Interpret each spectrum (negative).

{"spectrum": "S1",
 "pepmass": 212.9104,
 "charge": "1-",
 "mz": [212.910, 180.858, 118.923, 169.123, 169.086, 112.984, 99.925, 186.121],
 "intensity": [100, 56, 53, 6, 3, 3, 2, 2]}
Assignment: Reads as inorganic or metal-containing ion. Confidence 0.80. RT = 1514 s CE 21.5.

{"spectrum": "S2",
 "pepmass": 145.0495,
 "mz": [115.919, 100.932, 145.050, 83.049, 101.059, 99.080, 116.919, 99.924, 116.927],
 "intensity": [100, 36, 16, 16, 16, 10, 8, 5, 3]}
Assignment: Reads as inorganic or metal-containing ion. Confidence 0.80. The spectrum may be mixed. RT = 1515 s CE 21.5.

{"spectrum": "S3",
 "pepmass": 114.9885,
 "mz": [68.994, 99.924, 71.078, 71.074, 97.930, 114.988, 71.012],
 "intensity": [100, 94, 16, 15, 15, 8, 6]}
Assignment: Reads as inorganic or metal-containing ion. This scan alone may not settle the call. Confidence 0.78. The spectrum may be mixed. RT = 1513 s CE 21.5.

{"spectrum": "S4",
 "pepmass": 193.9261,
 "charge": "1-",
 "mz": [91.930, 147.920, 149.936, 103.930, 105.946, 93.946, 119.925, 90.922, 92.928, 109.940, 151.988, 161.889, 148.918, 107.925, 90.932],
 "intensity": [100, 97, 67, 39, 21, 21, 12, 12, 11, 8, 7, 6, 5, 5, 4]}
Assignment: Reads as inorganic or metal-containing ion. Confidence 0.80. RT = 1514 s CE 21.5.

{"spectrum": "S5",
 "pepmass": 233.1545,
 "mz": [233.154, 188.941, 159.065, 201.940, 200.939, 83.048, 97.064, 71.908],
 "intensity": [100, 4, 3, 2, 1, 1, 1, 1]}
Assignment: Reads as inorganic or metal-containing ion. This scan alone may not settle the call. Confidence 0.78. RT = 1515 s CE 21.5.

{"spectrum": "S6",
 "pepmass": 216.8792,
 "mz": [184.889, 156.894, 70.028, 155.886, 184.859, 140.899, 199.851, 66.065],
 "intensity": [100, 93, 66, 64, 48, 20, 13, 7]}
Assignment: Reads as inorganic or metal-containing ion. Confidence 0.80. RT = 1515 s CE 21.5.

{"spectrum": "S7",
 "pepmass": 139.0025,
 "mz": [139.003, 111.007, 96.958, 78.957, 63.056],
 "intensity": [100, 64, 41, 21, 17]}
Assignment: C6H3O4-; most likely C6H4O4 as [M-H]-. No structure assigned. The spectrum may be mixed. RT = 1513 s CE 21.5.

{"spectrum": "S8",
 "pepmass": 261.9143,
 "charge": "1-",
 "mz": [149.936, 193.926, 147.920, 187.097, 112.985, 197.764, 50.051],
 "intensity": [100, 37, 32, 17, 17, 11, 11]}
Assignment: Reads as inorganic or metal-containing ion. Confidence 0.80. RT = 1513 s CE 21.5.

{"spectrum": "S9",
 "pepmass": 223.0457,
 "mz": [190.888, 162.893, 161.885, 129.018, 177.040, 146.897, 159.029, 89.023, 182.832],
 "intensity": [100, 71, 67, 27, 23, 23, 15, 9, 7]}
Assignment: Reads as inorganic or metal-containing ion. Confidence 0.80. The spectrum may be mixed. RT = 1514 s CE 21.5.

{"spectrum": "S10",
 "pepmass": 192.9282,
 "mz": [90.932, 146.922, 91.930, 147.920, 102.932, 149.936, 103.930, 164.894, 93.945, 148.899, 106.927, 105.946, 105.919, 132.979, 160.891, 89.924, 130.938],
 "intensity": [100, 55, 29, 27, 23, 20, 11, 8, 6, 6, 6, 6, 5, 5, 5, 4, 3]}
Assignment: Reads as inorganic or metal-containing ion. Confidence 0.80. RT = 1515 s CE 21.5.

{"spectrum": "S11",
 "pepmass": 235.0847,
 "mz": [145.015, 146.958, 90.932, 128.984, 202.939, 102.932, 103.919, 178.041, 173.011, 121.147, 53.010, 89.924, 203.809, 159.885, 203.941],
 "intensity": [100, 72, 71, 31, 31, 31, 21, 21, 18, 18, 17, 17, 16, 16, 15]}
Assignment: Reads as inorganic or metal-containing ion. This scan alone may not settle the call. Confidence 0.78. RT = 1512 s CE 21.5.

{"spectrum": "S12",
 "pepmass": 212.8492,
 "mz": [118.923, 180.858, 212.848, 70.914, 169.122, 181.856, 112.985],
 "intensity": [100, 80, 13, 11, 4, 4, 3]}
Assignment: Reads as inorganic or metal-containing ion. Confidence 0.80. The spectrum may be mixed. RT = 1515 s CE 21.5.

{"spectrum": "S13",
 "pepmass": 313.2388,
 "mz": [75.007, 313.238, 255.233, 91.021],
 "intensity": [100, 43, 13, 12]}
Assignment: C18H33O4-; most likely C18H34O4 as [M-H]-. No structure assigned. Some main peaks are unassigned, so the spectrum may be mixed. RT = 1512 s CE 21.5.

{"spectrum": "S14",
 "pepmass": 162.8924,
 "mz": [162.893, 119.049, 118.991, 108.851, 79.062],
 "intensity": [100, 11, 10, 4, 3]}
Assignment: Reads as inorganic or metal-containing ion. This scan alone may not settle the call. Confidence 0.78. The spectrum may be mixed. RT = 1514 s CE 21.5.

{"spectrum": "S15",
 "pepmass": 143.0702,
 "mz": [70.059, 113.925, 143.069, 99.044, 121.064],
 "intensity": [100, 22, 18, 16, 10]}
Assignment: Reads as inorganic or metal-containing ion. This scan alone may not settle the call. Confidence 0.78. The spectrum may be mixed. RT = 1512 s CE 21.5.

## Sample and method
Organism: Solanum lycopersicum
MS platform: Thermo Q Exactive Plus Orbitrap
Extract: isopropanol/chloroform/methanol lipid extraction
Material: roots
Strain: Moneymaker
Treatment: control (no waterlogging)
Method: C30 reversed phase, negative mode
Title: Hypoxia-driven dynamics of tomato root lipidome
